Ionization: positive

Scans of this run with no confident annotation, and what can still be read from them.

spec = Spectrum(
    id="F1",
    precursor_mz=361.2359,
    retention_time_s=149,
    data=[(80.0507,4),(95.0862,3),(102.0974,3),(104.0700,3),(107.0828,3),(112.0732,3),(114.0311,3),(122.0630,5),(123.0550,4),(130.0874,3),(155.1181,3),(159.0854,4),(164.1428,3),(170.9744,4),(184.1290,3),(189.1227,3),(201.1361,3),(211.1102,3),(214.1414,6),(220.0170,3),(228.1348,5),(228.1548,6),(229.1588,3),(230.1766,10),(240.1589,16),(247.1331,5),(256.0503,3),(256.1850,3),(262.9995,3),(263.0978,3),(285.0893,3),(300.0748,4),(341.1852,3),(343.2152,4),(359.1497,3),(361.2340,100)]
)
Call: Small ions: 164.1428 C11H18N+, 155.1181 C8H15N2O+, 104.0700 C4H10NO2+, 95.0862 C7H11+. No formula scored well. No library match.

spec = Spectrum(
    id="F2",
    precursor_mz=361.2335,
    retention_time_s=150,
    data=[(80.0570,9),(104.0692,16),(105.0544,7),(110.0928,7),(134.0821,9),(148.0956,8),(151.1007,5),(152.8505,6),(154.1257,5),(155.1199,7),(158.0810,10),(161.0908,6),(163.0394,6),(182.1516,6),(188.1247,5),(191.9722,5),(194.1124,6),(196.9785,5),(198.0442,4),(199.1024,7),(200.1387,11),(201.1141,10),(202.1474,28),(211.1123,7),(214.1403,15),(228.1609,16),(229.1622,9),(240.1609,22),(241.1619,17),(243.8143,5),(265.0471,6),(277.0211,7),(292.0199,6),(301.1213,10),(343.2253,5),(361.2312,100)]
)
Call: Small ions: 161.0908 C6H13N2O3+, 148.0956 C6H14NO3+, 105.0544 C4H9O3+. No formula scored well. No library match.

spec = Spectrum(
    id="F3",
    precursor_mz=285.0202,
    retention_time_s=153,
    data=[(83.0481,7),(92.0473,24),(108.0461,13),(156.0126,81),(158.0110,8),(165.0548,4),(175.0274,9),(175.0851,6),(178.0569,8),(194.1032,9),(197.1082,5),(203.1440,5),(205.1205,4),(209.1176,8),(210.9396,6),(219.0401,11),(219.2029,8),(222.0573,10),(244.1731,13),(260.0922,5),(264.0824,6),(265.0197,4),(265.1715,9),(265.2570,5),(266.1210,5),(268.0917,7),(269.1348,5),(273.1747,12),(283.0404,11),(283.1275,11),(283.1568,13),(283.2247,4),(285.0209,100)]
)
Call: Composition C10H10ClN4O2S+; not identified further.

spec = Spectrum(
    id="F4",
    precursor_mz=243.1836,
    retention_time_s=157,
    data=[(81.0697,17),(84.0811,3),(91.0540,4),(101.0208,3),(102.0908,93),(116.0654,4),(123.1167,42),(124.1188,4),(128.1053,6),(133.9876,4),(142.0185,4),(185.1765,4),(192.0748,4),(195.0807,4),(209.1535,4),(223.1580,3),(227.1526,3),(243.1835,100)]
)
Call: Small ions: 123.1167 C9H15+, 81.0697 C6H9+. No formula scored well. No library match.

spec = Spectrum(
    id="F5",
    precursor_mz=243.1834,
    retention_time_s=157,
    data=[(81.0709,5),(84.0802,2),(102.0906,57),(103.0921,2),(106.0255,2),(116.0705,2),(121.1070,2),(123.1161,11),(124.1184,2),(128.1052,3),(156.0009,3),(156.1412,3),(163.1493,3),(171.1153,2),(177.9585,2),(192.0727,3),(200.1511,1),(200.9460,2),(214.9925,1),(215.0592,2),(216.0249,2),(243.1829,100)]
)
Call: Small ions: 123.1161 C9H15+, 81.0709 C6H9+. No formula scored well. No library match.

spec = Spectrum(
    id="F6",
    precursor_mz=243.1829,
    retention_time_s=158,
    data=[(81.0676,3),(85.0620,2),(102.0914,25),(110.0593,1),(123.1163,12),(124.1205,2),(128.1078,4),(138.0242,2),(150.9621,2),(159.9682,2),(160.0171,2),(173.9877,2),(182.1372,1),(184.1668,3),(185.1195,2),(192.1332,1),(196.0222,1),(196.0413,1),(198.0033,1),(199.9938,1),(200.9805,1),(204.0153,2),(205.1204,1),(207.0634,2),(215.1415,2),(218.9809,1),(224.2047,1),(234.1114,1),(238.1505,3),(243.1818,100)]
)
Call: Small ions: 128.1078 C7H14NO+, 123.1163 C9H15+. No formula scored well. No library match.

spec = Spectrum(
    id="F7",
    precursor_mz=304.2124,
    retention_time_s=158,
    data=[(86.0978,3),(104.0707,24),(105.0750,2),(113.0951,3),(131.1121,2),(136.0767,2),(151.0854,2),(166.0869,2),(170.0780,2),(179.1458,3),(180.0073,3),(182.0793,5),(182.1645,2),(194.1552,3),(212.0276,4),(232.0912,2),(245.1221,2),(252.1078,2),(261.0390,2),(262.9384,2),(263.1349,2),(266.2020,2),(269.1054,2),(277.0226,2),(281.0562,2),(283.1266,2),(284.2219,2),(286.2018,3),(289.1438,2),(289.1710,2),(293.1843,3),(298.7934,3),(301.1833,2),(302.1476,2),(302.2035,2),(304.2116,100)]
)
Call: Best ion formula, uncertain: C15H30NO5+. A better scan would help confirm this.

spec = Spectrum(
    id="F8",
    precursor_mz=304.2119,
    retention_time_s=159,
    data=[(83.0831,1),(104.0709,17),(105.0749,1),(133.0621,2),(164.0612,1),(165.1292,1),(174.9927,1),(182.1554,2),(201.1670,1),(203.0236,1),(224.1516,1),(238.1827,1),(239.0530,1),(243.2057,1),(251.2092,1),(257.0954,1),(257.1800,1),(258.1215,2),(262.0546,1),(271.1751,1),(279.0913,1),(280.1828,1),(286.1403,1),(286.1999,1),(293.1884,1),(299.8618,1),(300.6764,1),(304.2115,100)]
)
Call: C15H30NO5+; most likely C15H29NO5 as [M+H]+. No structure assigned. Confidence 0.74.
Peak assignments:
  104.0709 C4H10NO2+
  286.1999 C15H28NO4+
  304.2115 C15H30NO5+ (precursor)
Chance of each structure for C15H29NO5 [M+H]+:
  CCCCCC=CCOCC[N+](CO)(CO)C(C)C(=O)[O-]: 0.09
  CCCCCCC=COCC[N+](CO)(CO)C(C)C(=O)[O-]: 0.08
  CCCCC=CCCOCC[N+](CO)(CO)C(C)C(=O)[O-]: 0.07
  CCCC=CCCCOCC[N+](CO)(CO)C(C)C(=O)[O-]: 0.06
  CC=CCCCCCOCC[N+](CO)(CO)C(C)C(=O)[O-]: 0.04
  none of these: 0.66

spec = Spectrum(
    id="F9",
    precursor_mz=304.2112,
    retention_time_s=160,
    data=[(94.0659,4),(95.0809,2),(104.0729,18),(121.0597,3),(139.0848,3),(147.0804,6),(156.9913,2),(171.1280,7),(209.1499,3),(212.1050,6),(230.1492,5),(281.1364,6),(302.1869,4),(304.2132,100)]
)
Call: Best ion formula, uncertain: C15H30NO5+. A better scan would help confirm this.

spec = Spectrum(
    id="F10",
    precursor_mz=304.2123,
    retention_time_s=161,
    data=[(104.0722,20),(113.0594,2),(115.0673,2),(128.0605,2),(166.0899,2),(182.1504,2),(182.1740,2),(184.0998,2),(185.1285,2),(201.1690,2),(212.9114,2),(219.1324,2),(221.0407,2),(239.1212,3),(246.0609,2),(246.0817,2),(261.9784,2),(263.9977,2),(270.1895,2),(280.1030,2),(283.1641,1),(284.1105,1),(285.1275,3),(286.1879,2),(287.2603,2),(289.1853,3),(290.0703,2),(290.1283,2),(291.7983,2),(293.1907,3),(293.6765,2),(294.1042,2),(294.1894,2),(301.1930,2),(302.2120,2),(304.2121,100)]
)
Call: Best ion formula, uncertain: C15H30NO5+. A better scan would help confirm this.

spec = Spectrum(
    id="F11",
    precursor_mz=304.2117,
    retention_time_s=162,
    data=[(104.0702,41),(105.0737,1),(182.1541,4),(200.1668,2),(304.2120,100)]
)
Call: Best ion formula, uncertain: C15H30NO5+. Confidence 0.67.
Peak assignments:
  104.0702 C4H10NO2+
  182.1541 C11H20NO+
  304.2120 C15H30NO5+ (precursor)

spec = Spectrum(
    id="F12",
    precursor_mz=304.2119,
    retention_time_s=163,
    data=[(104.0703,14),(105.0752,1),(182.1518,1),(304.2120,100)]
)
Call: Best ion formula, uncertain: C15H30NO5+. A better scan would help confirm this. Confidence 0.73.
Peak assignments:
  104.0703 C4H10NO2+
  304.2120 C15H30NO5+ (precursor)
Chance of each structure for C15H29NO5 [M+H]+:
  CCCCCC=CCOCC[N+](CO)(CO)C(C)C(=O)[O-]: 0.06
  CCCCCCC=COCC[N+](CO)(CO)C(C)C(=O)[O-]: 0.05
  CCCCC=CCCOCC[N+](CO)(CO)C(C)C(=O)[O-]: 0.04
  CCCC=CCCCOCC[N+](CO)(CO)C(C)C(=O)[O-]: 0.04
  CC=CCCCCCOCC[N+](CO)(CO)C(C)C(=O)[O-]: 0.03
  none of these: 0.78

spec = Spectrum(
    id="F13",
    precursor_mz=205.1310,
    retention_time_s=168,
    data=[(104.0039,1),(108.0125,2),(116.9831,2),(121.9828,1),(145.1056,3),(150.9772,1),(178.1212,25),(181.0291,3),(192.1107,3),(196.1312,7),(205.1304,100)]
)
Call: Composition C10H18N2NaO+; not identified further. A better scan would help confirm this. Confidence 0.92.
Peak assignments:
  178.1212 C9H17NNaO+
  205.1304 C10H18N2NaO+ (precursor)

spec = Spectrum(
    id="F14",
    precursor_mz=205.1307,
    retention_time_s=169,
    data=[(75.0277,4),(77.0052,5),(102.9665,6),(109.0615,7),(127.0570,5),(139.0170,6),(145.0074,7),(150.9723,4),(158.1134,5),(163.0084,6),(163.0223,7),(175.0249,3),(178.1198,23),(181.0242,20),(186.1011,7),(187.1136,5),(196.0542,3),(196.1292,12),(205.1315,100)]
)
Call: Composition C10H18N2NaO+; not identified further. A better scan would help confirm this.

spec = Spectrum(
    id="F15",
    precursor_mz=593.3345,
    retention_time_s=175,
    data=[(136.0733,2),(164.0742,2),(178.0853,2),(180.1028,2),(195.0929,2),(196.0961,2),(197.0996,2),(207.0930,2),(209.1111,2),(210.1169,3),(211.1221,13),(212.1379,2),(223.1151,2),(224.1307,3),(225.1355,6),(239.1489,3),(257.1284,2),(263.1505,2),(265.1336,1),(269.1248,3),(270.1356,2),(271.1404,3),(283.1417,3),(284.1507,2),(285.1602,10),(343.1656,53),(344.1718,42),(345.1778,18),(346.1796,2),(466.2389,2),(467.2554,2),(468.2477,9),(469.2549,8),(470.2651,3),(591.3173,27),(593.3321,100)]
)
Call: C33H45N4O6+; most likely C33H44N4O6 as [M+H]+. No structure assigned. Confidence 0.83.
Peak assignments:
  178.0853 C10H12NO2+
  211.1221 C14H15N2+
  269.1248 C11H17N4O4+
  271.1404 C11H19N4O4+
  285.1602 C17H21N2O2+
  343.1656 C19H23N2O4+
  344.1718 C19H24N2O4+•
  466.2389 C31H32NO3+
  468.2477 C26H34N3O5+
  469.2549 C28H37O6+
  470.2651 C26H36N3O5+
  593.3321 C33H45N4O6+ (precursor)
Chance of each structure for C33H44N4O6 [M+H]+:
  CCC1=C(C)C(=O)NC1CC1=NC(=Cc2[nH]c(CC3NC(=O)C(CC)C3C)c(C)c2CCC(=O)O)C(CCC(=O)O)=C1C (in silico): 0.12
  CCC=C(C)C(Cc1[nH]c(C=C2N=C(CC3NC(=O)C(C)=C3CC)C(C)=C2CCC(=O)O)c(CCC(=O)O)c1C)NC=O: 0.04
  none of these: 0.84

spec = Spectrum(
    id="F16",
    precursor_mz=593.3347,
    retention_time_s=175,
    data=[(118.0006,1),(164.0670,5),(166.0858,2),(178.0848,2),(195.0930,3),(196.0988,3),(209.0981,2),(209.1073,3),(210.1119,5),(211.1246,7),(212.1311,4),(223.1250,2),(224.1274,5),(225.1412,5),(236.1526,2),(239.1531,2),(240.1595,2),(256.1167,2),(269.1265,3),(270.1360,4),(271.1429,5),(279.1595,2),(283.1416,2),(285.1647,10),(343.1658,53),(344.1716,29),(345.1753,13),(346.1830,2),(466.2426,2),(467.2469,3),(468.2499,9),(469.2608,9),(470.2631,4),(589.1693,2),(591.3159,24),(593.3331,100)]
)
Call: C33H45N4O6+; most likely C33H44N4O6 as [M+H]+. No structure assigned. Confidence 0.82.
Peak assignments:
  164.0670 C4H10N3O4+
  209.1073 C14H13N2+
  210.1119 C11H16NO3+
  224.1274 C12H18NO3+
  239.1531 C16H19N2+
  269.1265 C16H17N2O2+
  271.1429 C16H19N2O2+
  285.1647 C22H21+
  343.1658 C19H23N2O4+
  344.1716 C19H24N2O4+•
  593.3331 C33H45N4O6+ (precursor)
Chance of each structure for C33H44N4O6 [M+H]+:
  CCC1=C(C)C(=O)NC1CC1=NC(=Cc2[nH]c(CC3NC(=O)C(CC)C3C)c(C)c2CCC(=O)O)C(CCC(=O)O)=C1C (in silico): 0.12
  CCC=C(C)C(Cc1[nH]c(C=C2N=C(CC3NC(=O)C(C)=C3CC)C(C)=C2CCC(=O)O)c(CCC(=O)O)c1C)NC=O: 0.04
  none of these: 0.84
